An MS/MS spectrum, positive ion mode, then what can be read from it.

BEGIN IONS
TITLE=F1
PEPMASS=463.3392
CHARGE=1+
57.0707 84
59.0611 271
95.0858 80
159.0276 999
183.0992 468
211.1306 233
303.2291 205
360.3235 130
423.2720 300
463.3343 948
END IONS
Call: Low-mass fragments fit 95.0858 C7H11+. RT 5.7 min.

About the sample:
Organism or sample type: Homo sapiens
MS platform: Q-Exactive MS
Study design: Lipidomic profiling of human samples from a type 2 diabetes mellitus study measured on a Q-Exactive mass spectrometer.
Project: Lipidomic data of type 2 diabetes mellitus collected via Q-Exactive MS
Keywords: metabolomics
